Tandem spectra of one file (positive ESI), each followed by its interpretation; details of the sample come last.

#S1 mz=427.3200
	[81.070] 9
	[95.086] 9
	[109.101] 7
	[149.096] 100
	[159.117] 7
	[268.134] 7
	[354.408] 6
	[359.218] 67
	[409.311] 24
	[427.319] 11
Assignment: Best ion formula, uncertain: C28H43O3+. Retention time: 5.7 min.
Fragment ions: m/z 427.319 C28H43O3+ (precursor); m/z 409.311 C28H41O2+; m/z 159.117 C12H15+; m/z 149.096 C10H13O+; m/z 109.101 C8H13+; m/z 95.086 C7H11+; m/z 81.070 C6H9+

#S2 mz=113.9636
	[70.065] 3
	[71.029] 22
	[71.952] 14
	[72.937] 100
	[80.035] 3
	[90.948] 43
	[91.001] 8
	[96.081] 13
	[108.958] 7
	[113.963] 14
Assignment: Reads as iron adduct ion (FeC2H4NO+). Retention time: 5.7 min.

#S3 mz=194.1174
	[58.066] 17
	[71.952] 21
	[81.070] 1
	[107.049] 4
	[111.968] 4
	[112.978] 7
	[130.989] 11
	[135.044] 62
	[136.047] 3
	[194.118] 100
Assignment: Ion C11H16NO2+, likely [M]+ of C11H16NO2; structure open. Retention time: 5.7 min.
Structure candidates for C11H16NO2 [M]+, most likely first: (4-carboxyphenyl)methyl-trimethylazanium, C[N+](C)(C)Cc1ccc(C(=O)O)cc1 0.48; (3-carboxyphenyl)methyl-trimethylazanium, C[N+](C)(C)Cc1cccc(C(=O)O)c1 0.03; other 0.49
Fragment ions: m/z 194.118 C11H16NO2+ (precursor); m/z 135.044 C8H7O2+; m/z 107.049 C7H7O+; m/z 58.066 C3H8N+

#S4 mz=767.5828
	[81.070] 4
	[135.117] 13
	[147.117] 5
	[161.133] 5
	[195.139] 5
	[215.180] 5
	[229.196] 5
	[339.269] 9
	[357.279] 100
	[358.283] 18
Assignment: Tentatively CC(CCC(=O)OC1CCC2(C)C(CCC3C2CC(O)C2(C)C(C(C)CCC(=O)O)CCC32)C1)C1CCC2C3CCC4CC(O)CCC4(C)C3CC(O)C12C or a related isomer (C48H78O7, [M+H]+). Class: Steroids and steroid derivatives. Retention time: 5.8 min.
Fragment ions: m/z 357.279 C24H37O2+; m/z 339.269 C24H35O+; m/z 215.180 C16H23+; m/z 195.139 C12H19O2+; m/z 161.133 C12H17+; m/z 147.117 C11H15+; m/z 135.117 C10H15+

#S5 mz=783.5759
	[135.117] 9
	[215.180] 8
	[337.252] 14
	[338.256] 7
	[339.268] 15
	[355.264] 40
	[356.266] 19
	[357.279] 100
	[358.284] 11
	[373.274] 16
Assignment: Tentatively CC(CCC(=O)O)C1CCC2C3C(O)CC4CC(OC(=O)CCC(C)C5CCC6C7C(O)CC8CC(O)CCC8(C)C7CC(O)C56C)CCC4(C)C3CCC12C or a related isomer (C48H78O8, [M+H]+). Retention time: 5.8 min.
Structure candidates for C48H78O8 [M+H]+, most likely first: CC(CCC(=O)O)C1CCC2C3C(O)CC4CC(OC(=O)CCC(C)C5CCC6C7C(O)CC8CC(O)CCC8(C)C7CC(O)C56C)CCC4(C)C3CCC12C 0.38; CC(CCC(=O)OC1CCC2(C)C(C1)CC(O)C1C2CC(O)C2(C)C(C(C)CCC(=O)O)CCC12)C1CCC2C3CCC4CC(O)CCC4(C)C3CC(O)C12C 0.10; CC(CCC(=O)OC1CCC2(C)C(C1)CC(O)C1C2CC(O)C2(C)C(C(C)CCC(=O)O)CCC12)C1CCC2C3C(O)CC4CC(O)CCC4(C)C3CCC12C 0.07; other 0.45
Fragment ions: m/z 373.274 C24H37O3+; m/z 357.279 C24H37O2+; m/z 355.264 C24H35O2+; m/z 339.268 C24H35O+; m/z 337.252 C24H33O+; m/z 215.180 C16H23+; m/z 135.117 C10H15+

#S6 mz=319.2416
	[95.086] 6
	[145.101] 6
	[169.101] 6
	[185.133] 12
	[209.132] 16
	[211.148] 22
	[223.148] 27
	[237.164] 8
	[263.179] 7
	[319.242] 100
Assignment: Best ion formula, uncertain: C24H31+. Retention time: 5.8 min.
Fragment ions: m/z 319.242 C24H31+ (precursor); m/z 263.179 C20H23+; m/z 237.164 C18H21+; m/z 223.148 C17H19+; m/z 211.148 C16H19+; m/z 209.132 C16H17+; m/z 185.133 C14H17+; m/z 169.101 C13H13+; m/z 145.101 C11H13+; m/z 95.086 C7H11+

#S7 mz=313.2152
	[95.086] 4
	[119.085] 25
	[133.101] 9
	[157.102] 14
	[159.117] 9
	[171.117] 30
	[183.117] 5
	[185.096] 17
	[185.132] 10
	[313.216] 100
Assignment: Best ion formula, uncertain: C21H29O2+. Retention time: 5.8 min.
Fragment ions: m/z 313.216 C21H29O2+ (precursor); m/z 185.132 C14H17+; m/z 185.096 C13H13O+; m/z 183.117 C14H15+; m/z 171.117 C13H15+; m/z 159.117 C12H15+; m/z 157.102 C12H13+; m/z 133.101 C10H13+; m/z 119.085 C9H11+; m/z 95.086 C7H11+

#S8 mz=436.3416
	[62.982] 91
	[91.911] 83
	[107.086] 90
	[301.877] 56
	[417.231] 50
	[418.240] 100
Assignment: Best ion formula, uncertain: C26H46NO4+. Retention time: 5.8 min.

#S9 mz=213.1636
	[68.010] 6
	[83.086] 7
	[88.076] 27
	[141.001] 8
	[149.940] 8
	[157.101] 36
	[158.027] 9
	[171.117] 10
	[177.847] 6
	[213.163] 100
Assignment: Best ion formula, uncertain: C16H21+. Retention time: 5.8 min.

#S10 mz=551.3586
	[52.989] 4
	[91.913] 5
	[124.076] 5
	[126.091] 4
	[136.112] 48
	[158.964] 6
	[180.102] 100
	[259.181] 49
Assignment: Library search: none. Candidate ion formulas, none certain: C32H47N4O4+, score 0.12. Low-mass fragments fit 136.112 C9H14N+, 124.076 C7H10NO+. Retention time: 5.8 min.

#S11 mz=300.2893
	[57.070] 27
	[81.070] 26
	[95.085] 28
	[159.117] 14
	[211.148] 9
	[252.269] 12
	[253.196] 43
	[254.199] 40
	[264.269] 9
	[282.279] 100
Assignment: Ion C18H38NO2+, likely [M+H]+ of C18H37NO2; structure open. Retention time: 5.9 min.
Fragment ions: m/z 282.279 C18H36NO+; m/z 264.269 C18H34N+; m/z 252.269 C17H34N+; m/z 95.085 C7H11+; m/z 81.070 C6H9+; m/z 57.070 C4H9+

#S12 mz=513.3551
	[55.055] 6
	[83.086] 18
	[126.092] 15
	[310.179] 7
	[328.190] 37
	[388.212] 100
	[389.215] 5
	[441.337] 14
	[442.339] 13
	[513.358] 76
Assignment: Best ion formula, uncertain: C30H50NaO5+. This scan alone may not settle the call. Some main peaks are unassigned, so the spectrum may be mixed. Retention time: 5.9 min.

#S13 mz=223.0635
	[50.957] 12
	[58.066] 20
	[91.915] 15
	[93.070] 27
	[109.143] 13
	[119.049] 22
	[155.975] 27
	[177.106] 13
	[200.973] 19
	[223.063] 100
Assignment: Reads as inorganic or metal-containing ion. This scan alone may not settle the call. Retention time: 5.9 min.

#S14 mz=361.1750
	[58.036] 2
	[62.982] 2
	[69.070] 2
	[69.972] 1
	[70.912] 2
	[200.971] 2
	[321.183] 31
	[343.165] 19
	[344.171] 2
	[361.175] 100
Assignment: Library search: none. Candidate ion formulas, none certain: C15H31NaO6P+, score 0.10. Neutral losses: H2O to 343.165. Low-mass fragments fit 69.070 C5H9+. Retention time: 5.9 min.

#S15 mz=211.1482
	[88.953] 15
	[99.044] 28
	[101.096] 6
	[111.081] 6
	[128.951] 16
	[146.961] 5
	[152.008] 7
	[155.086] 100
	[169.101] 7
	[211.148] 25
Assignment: The ion is C16H19+. This scan alone may not settle the call. Retention time: 5.9 min.
Fragment ions: m/z 211.148 C16H19+ (precursor); m/z 169.101 C13H13+; m/z 155.086 C12H11+

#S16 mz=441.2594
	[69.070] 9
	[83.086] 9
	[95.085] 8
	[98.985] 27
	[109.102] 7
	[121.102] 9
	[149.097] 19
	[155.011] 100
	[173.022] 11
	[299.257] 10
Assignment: A weak lead: LPG O-14:1, C20H41O8P, [M+H]+. Retention time: 5.9 min.
Fragment ions: m/z 299.257 C18H35O3+; m/z 173.022 C3H10O6P+; m/z 155.011 C3H8O5P+; m/z 149.097 C10H13O+; m/z 121.102 C9H13+; m/z 109.102 C8H13+; m/z 98.985 H4O4P+; m/z 95.085 C7H11+; m/z 83.086 C6H11+; m/z 69.070 C5H9+

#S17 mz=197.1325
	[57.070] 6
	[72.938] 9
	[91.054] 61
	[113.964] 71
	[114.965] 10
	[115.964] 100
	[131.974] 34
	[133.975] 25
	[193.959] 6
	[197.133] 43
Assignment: Best ion formula, uncertain: C15H17+. This scan alone may not settle the call. Some main peaks are unassigned, so the spectrum may be mixed. Retention time: 5.9 min.

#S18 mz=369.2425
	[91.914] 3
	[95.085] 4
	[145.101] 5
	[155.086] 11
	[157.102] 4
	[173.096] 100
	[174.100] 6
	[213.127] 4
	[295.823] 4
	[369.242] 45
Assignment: Best ion formula, uncertain: C24H33O3+. Retention time: 5.9 min.
Fragment ions: m/z 369.242 C24H33O3+ (precursor); m/z 173.096 C12H13O+; m/z 155.086 C12H11+; m/z 145.101 C11H13+

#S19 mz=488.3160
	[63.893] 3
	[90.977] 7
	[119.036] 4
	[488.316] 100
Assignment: Best ion formula, uncertain: C27H47NNaO3S+. This ion alone may not settle the call. Retention time: 6.0 min.

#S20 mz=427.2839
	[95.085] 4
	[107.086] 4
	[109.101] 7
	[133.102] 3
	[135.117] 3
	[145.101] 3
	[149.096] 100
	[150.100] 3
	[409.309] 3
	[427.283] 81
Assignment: Best ion formula, uncertain: C27H39O4+. Retention time: 6.0 min.
Fragment ions: m/z 427.283 C27H39O4+ (precursor); m/z 149.096 C10H13O+; m/z 109.101 C8H13+

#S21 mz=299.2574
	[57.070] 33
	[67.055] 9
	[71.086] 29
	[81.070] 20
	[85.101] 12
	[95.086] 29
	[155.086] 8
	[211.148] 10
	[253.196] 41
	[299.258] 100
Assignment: The ion is C18H35O3+. Class: Glycerolipids. Retention time: 6.0 min.
Fragment ions: m/z 299.258 C18H35O3+ (precursor); m/z 95.086 C7H11+; m/z 85.101 C6H13+; m/z 81.070 C6H9+; m/z 71.086 C5H11+; m/z 67.055 C5H7+; m/z 57.070 C4H9+

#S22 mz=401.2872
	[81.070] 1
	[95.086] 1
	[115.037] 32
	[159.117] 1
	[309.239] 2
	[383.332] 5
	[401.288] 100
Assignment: Ion C20H42NaO6+, likely [M+Na]+ of C20H42O6; structure open. Retention time: 6.0 min.
Fragment ions: m/z 401.288 C20H42NaO6+ (precursor); m/z 309.239 C17H34NaO3+; m/z 115.037 C3H8NaO3+; m/z 95.086 C7H11+

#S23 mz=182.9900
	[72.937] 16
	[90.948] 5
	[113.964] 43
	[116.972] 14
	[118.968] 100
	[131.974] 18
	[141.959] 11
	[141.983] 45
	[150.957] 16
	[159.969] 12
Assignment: Reads as inorganic or metal-containing ion. Retention time: 6.0 min.

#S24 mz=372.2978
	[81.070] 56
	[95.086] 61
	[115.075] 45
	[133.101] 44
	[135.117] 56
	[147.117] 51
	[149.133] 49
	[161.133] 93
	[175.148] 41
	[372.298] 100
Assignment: Best ion formula, uncertain: C25H39O2+. The selected precursor is its M+1 isotope peak. Retention time: 6.0 min.

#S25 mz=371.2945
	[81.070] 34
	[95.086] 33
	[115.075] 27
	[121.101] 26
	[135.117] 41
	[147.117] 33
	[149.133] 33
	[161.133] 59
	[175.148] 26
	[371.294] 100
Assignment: [M+H-2H2O]+ of C25H42O4; probably Methyl Deoxycholate, COC(=O)CCC(C)C1CCC2C3CCC4CC(O)CCC4(C)C3CC(O)C12C or a near isomer. Class: Steroids and steroid derivatives. Retention time: 6.1 min.
Structure candidates, most likely first: Methyl Deoxycholate, COC(=O)CCC(C)C1CCC2C3CCC4CC(O)CCC4(C)C3CC(O)C12C as [M+H-2H2O]+ 0.27; COC(=O)CCC(C)C1CCC2C3C(O)CC4CC(O)CCC4(C)C3CCC12C as [M+H-2H2O]+ 0.06; COC(=O)CCC(C)C1CCC2C3CCC4C=CCCC4(C)C3CC(O)C12C as [M+H-H2O]+ 0.05; COC(=O)CCC(C)C1CCC2C3CCC4CC(O)CCC4(C)C3C(O)CC12C as [M+H-2H2O]+ 0.05; CC(CCC(=O)O)C1(C)CCC2C3C(O)CC4CC(O)CCC4(C)C3CCC21C as [M+H-2H2O]+ 0.03; other 0.54
Fragment ions: m/z 371.294 C25H39O2+ (precursor); m/z 175.148 C13H19+; m/z 161.133 C12H17+; m/z 149.133 C11H17+; m/z 147.117 C11H15+; m/z 135.117 C10H15+; m/z 121.101 C9H13+; m/z 115.075 C6H11O2+; m/z 95.086 C7H11+; m/z 81.070 C6H9+

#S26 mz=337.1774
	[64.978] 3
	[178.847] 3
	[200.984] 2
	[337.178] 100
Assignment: Best ion formula, uncertain: C18H21N6O+. This scan alone may not settle the call. Retention time: 6.1 min.

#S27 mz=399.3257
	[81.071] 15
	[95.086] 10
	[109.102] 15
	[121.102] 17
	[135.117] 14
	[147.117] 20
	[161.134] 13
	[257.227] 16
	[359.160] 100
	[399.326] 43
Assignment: The ion is C27H43O2+. This scan alone may not settle the call. Retention time: 6.1 min.

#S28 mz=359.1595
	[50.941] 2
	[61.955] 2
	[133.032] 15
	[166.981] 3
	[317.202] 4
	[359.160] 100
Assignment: Best ion formula, uncertain: C18H20N6NaO+. This ion alone may not settle the call. Retention time: 6.1 min.

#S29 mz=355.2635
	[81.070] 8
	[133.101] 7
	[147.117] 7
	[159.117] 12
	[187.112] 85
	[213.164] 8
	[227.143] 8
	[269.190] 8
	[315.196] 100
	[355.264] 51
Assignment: Best ion formula, uncertain: C24H35O2+. This scan alone may not settle the call. Retention time: 6.1 min.

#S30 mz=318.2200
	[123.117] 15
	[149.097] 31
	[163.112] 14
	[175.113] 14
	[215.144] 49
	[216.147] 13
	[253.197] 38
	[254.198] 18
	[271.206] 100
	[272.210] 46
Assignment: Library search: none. No formula scored well. Low-mass fragments fit 163.112 C11H15O+, 149.097 C10H13O+, 123.117 C9H15+. Retention time: 6.1 min.

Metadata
Organism: Rattus norvegicus
Mass spectrometer: Q Exactive
Preparation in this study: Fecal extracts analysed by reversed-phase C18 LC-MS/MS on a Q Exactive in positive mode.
Sample metadata: treatment: prebiotic diet; material: feces; setting: normal light-dark cycle
Title: ONR Primary - Rat - fecal
Tags: ONR, Stool, metabolomics, sleep, GNPS
Accession: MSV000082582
